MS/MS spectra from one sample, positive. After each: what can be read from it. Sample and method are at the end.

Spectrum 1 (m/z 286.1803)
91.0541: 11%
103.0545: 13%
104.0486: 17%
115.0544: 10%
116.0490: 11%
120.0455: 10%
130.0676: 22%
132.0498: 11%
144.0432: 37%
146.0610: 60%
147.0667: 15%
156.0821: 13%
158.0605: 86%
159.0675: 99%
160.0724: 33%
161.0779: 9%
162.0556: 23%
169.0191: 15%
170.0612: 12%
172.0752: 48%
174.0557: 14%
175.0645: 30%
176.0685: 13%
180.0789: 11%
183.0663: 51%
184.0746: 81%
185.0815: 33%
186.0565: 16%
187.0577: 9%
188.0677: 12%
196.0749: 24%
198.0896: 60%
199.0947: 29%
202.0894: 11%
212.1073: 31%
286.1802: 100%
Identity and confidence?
Candidate ion formulas, none certain: C18H24NO2+, score 0.68. Top candidate: [M+H]+ of C18H23NO2. If C18H24NO2+: assigned ions: 212.1073 C14H14NO+, 184.0746 C12H10NO+, 174.0557 C10H8NO2+, 172.0752 C11H10NO+, 162.0556 C9H8NO2+, 158.0605 C10H8NO+, 116.0490 C8H6N+, 115.0544 C9H7+, 104.0486 C7H6N+, 103.0545 C8H7+, 91.0541 C7H7+. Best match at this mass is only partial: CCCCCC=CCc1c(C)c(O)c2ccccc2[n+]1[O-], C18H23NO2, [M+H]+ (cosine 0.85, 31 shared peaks). Eluted at 5.2 min.

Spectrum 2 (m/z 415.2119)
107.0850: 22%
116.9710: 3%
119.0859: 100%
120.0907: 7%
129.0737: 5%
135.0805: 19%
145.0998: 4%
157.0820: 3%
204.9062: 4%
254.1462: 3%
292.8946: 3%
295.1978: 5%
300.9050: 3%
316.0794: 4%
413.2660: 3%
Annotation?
Tentative composition C24H31O6+. (p = 0.59). Eluted at 5.3 min.
Chance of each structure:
  COCC(Cc1ccc(OC)c(OC)c1)C(COC)Cc1cc(OC)c2c(c1)OCO2 as [M+H-H2O]+: 0.19
  Dimethyldibenzylidene sorbitol, Cc1ccc(C2OC3COC(c4ccc(C)c(C)c4)OC3C(C(O)CO)O2)cc1C as [M+H]+: 0.08
  CCc1ccc(C2OC3COC(c4ccc(CC)cc4)OC3C(C(O)CO)O2)cc1 as [M+H]+: 0.05
  other: 0.68
Fragment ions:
  107.0850: C8H11+
  119.0859: C9H11+
  135.0805: C9H11O+

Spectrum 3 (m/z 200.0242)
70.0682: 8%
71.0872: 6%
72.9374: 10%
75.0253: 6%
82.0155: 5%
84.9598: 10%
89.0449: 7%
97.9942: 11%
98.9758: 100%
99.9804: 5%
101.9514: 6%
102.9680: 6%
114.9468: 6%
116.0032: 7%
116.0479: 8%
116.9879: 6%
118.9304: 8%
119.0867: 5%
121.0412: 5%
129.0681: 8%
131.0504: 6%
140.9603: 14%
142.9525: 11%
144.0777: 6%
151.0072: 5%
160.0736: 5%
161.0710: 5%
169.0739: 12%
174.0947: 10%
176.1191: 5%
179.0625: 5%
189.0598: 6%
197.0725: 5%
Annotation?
Reads as inorganic or metal-containing ion. This scan alone may not settle the call. (p = 0.70). Eluted at 5.4 min.

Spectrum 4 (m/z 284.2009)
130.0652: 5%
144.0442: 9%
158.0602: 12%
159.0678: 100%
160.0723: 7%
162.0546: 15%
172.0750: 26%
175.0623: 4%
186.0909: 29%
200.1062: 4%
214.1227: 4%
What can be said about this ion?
Likely formula C19H25NO ([M+H]+, ion C19H26NO+). Class: Quinolines and derivatives. (p = 0.87). Eluted at 5.6 min.
Chance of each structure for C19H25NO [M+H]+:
  CCCCCCCC=CCc1cc(=O)c2ccccc2[nH]1 (in silico): 0.10
  other: 0.90
Fragment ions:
  130.0652: C9H8N+
  144.0442: C9H6NO+
  158.0602: C10H8NO+
  159.0678: C10H9NO+•
  172.0750: C11H10NO+
  186.0909: C12H12NO+ (loss of C7H14)

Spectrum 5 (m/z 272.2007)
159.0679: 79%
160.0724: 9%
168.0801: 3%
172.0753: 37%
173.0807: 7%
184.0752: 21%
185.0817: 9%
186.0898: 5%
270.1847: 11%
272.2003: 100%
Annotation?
Tentatively 2-Nonylquinolin-4(1h)-One, CCCCCCCCCc1cc(=O)c2ccccc2[nH]1 (C18H25NO, [M+H]+). Class: Quinolines and derivatives. (p = 0.65). Eluted at 5.6 min.
Chance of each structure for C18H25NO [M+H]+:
  2-Nonylquinolin-4(1h)-One, CCCCCCCCCc1cc(=O)c2ccccc2[nH]1: 0.65
  3-methyl-2-octyl-1H-quinolin-4-one, CCCCCCCCc1[nH]c2ccccc2c(=O)c1C: 0.04
  other: 0.31
Fragment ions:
  159.0679: C10H9NO+•
  172.0753: C11H10NO+
  272.2003: C18H26NO+ precursor

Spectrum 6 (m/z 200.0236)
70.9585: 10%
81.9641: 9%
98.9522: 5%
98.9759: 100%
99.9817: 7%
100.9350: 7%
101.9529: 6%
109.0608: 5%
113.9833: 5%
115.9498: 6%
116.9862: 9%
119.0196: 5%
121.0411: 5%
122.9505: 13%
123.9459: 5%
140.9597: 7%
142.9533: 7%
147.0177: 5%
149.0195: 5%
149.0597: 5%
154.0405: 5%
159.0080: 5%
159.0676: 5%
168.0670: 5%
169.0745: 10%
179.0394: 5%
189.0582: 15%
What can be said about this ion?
Reads as inorganic or metal-containing ion. This scan alone may not settle the call. (p = 0.75). Eluted at 5.7 min.

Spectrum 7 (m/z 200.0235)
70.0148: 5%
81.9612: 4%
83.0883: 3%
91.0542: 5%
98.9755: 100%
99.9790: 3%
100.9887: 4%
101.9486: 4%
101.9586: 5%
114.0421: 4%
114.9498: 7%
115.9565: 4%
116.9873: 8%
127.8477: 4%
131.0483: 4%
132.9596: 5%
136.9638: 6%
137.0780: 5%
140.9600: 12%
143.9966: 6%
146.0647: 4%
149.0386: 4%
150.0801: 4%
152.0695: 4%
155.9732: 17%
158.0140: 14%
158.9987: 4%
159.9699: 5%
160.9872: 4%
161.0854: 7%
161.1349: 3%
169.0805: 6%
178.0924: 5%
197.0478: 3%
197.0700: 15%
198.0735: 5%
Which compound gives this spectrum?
Reads as inorganic or metal-containing ion. This scan alone may not settle the call. (p = 0.73). Eluted at 5.7 min.

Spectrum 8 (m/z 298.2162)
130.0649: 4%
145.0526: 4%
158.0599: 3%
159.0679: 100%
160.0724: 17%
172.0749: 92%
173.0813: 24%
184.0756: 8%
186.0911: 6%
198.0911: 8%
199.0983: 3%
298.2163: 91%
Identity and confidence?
Tentatively CCCCCCCCC=CCc1cc(=O)c2ccccc2[nH]1 or a related isomer (C20H27NO, [M+H]+). Class: Quinolines and derivatives. (p = 0.53). Eluted at 5.9 min.
Chance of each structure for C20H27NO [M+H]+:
  CCCCCCCCC=CCc1cc(=O)c2ccccc2[nH]1: 0.53
  2-[(E)-dec-1-enyl]-1-methylquinolin-4-one, CCCCCCCCC=Cc1cc(=O)c2ccccc2n1C: 0.06
  2-octyl-1-prop-1-enylquinolin-4-one, CC=Cn1c(CCCCCCCC)cc(=O)c2ccccc21: 0.04
  other: 0.37
Fragment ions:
  159.0679: C10H9NO+•
  172.0749: C11H10NO+
  184.0756: C12H10NO+
  186.0911: C12H12NO+
  198.0911: C13H12NO+
  298.2163: C20H28NO+ precursor

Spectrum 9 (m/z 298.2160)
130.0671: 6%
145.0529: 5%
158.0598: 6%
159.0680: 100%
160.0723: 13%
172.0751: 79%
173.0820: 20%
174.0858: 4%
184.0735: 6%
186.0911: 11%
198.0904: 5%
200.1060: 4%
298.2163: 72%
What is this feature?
Tentatively CCCCCCCCC=CCc1cc(=O)c2ccccc2[nH]1 or a related isomer (C20H27NO, [M+H]+). Class: Quinolines and derivatives. (p = 0.53). Eluted at 5.9 min.
Chance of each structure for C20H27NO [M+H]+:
  CCCCCCCCC=CCc1cc(=O)c2ccccc2[nH]1: 0.53
  2-[(E)-dec-1-enyl]-1-methylquinolin-4-one, CCCCCCCCC=Cc1cc(=O)c2ccccc2n1C: 0.06
  2-octyl-1-prop-1-enylquinolin-4-one, CC=Cn1c(CCCCCCCC)cc(=O)c2ccccc21: 0.04
  other: 0.37
Fragment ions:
  158.0598: C10H8NO+
  159.0680: C10H9NO+•
  172.0751: C11H10NO+
  186.0911: C12H12NO+
  198.0904: C13H12NO+
  298.2163: C20H28NO+ precursor

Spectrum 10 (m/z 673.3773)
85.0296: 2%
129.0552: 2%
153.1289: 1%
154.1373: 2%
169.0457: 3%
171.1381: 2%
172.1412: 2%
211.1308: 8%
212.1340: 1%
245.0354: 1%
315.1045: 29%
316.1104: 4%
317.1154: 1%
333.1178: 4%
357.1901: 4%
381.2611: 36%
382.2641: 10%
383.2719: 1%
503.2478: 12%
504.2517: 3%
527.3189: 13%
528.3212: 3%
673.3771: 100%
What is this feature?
Tentatively Rha-Rha-C10-C10, CCCCCCCC(CC(=O)O)OC(=O)CC(CCCCCCC)OC1OC(C)C(O)C(O)C1OC1OC(C)C(O)C(O)C1O or a related isomer (C32H58O13, [M+Na]+). Class: Fatty Acyls. (p = 0.66). Eluted at 6.0 min.
Chance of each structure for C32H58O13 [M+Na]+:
  Rha-Rha-C10-C10, CCCCCCCC(CC(=O)O)OC(=O)CC(CCCCCCC)OC1OC(C)C(O)C(O)C1OC1OC(C)C(O)C(O)C1O: 0.66
  CCCCCCCC(CC(=O)O)OC(=O)CC(CCCCCCC)OC1OC(C)C(O)C(OC2OC(C)C(O)C(O)C2O)C1O: 0.06
  CCCCCCCC(CC(=O)O)OC(=O)CC(CCCCCCC)OC1(OC2OC(C)C(O)C(O)C2O)COC(C)C(O)C1O: 0.05
  CCCCCC(C)C(CC(=O)O)OC(=O)CC(OC1OC(C)C(O)C(O)C1OC1OC(C)C(O)C(O)C1O)C(C)CCCCC: 0.04
  other: 0.19
Fragment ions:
  129.0552: C6H9O3+
  171.1381: C10H19O2+
  211.1308: C10H20NaO3+
  315.1045: C12H20NaO8+
  333.1178: C14H21O9+
  527.3189: C26H48NaO9+
  673.3771: C32H58NaO13+ precursor

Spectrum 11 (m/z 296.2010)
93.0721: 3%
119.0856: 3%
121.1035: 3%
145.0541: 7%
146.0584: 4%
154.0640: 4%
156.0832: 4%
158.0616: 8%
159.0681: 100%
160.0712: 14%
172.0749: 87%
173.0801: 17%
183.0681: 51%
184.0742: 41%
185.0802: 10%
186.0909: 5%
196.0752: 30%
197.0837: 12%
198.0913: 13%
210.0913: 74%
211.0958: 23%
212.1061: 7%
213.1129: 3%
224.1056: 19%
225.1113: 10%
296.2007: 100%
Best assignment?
Candidate ion formulas, none certain: C20H26NO+, score 0.90. Top candidate: [M+H]+ of C20H25NO. If C20H26NO+: assigned ions: 224.1056 C15H14NO+, 212.1061 C14H14NO+, 210.0913 C14H12NO+, 198.0913 C13H12NO+, 196.0752 C13H10NO+, 186.0909 C12H12NO+, 172.0749 C11H10NO+. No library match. Eluted at 6.0 min.

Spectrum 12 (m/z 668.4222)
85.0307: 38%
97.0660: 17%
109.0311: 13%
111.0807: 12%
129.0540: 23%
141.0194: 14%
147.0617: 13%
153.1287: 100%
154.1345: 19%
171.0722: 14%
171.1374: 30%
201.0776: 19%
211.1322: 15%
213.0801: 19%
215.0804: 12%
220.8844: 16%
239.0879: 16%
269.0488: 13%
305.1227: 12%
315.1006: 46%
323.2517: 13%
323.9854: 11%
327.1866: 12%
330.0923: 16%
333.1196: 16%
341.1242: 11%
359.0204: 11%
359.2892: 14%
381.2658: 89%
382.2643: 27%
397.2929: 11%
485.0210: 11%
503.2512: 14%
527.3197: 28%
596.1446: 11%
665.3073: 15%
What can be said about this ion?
Tentative composition C32H62NO13+. This scan alone may not settle the call. Eluted at 6.0 min.

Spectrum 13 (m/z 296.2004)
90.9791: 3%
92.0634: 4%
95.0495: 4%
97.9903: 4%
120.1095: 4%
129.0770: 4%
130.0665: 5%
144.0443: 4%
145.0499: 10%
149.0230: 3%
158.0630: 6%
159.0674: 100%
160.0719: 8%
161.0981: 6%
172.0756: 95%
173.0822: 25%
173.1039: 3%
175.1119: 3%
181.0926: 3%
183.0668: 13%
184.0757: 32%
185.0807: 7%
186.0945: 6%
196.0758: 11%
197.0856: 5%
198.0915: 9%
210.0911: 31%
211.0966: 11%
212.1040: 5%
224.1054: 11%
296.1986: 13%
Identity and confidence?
Candidate ion formulas, none certain: C20H26NO+, score 0.93. Top candidate: [M+H]+ of C20H25NO. If C20H26NO+: fragment formulas: 224.1054 C15H14NO+, 210.0911 C14H12NO+, 198.0915 C13H12NO+, 196.0758 C13H10NO+, 184.0757 C12H10NO+, 172.0756 C11H10NO+. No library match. Eluted at 6.1 min.

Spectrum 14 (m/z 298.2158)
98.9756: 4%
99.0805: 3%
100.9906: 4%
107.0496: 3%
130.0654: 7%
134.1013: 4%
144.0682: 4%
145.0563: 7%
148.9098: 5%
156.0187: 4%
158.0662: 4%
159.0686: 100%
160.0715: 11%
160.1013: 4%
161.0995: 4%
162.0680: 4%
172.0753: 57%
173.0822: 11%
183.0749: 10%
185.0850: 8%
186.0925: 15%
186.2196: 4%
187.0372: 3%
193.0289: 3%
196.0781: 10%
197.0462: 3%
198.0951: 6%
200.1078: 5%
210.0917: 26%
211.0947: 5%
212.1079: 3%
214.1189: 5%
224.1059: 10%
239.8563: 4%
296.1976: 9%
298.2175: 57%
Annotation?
Likely formula C20H27NO ([M+H]+, ion C20H28NO+). Class: Quinolines and derivatives. This scan alone may not settle the call. (p = 0.76). Eluted at 6.1 min.
Chance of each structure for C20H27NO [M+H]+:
  2-undec-3-enyl-1H-quinolin-4-one, CCCCCCCC=CCCc1cc(=O)c2ccccc2[nH]1: 0.16
  2-[(Z)-undec-4-enyl]-1H-quinolin-4-one, CCCCCCC=CCCCc1cc(=O)c2ccccc2[nH]1: 0.07
  2-[(E)-undec-1-enyl]-1H-quinolin-4-one, CCCCCCCCCC=Cc1cc(O)c2ccccc2n1: 0.04
  other: 0.73
Fragment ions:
  130.0654: C9H8N+
  159.0686: C10H9NO+•
  172.0753: C11H10NO+
  200.1078: C13H14NO+ (loss of C7H14)
  298.2175: C20H28NO+ precursor

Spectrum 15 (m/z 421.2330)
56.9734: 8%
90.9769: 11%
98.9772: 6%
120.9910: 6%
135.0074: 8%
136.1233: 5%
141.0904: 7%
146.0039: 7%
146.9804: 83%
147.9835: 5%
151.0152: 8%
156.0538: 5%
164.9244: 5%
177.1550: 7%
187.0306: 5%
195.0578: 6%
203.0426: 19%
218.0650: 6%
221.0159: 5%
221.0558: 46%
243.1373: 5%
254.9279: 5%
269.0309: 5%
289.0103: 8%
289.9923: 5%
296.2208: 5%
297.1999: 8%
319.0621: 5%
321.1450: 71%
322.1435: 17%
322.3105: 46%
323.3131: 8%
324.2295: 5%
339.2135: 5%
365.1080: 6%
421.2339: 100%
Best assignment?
Tentative composition C18H39NaO7P+. Eluted at 6.2 min.

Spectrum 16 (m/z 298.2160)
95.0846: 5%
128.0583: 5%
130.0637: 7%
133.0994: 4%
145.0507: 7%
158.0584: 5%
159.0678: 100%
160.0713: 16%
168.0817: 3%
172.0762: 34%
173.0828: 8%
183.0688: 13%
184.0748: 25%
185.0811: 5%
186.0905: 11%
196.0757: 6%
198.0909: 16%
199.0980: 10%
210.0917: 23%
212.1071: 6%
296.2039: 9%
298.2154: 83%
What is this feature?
Tentatively CCCCCCCCC=CCc1cc(=O)c2ccccc2[nH]1 or a related isomer (C20H27NO, [M+H]+). Class: Quinolines and derivatives. (p = 0.64). Eluted at 6.2 min.
Chance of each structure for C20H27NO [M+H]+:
  CCCCCCCCC=CCc1cc(=O)c2ccccc2[nH]1: 0.50
  2-[(E)-dec-1-enyl]-1-methylquinolin-4-one, CCCCCCCCC=Cc1cc(=O)c2ccccc2n1C: 0.06
  2-octyl-1-prop-1-enylquinolin-4-one, CC=Cn1c(CCCCCCCC)cc(=O)c2ccccc21: 0.04
  other: 0.40
Fragment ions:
  95.0846: C7H11+
  159.0678: C10H9NO+•
  172.0762: C11H10NO+
  184.0748: C12H10NO+
  186.0905: C12H12NO+
  198.0909: C13H12NO+
  199.0980: C13H13NO+•
  212.1071: C14H14NO+ (loss of C6H14)
  298.2154: C20H28NO+ precursor

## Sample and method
Source: Pseudomonas aeruginosa
MS platform: maXis
Run details: method: Bruker maXis LC-MS/MS; strain: PA14
Data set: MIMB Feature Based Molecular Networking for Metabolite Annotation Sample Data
Keywords: Pseudomonas aeruginosa
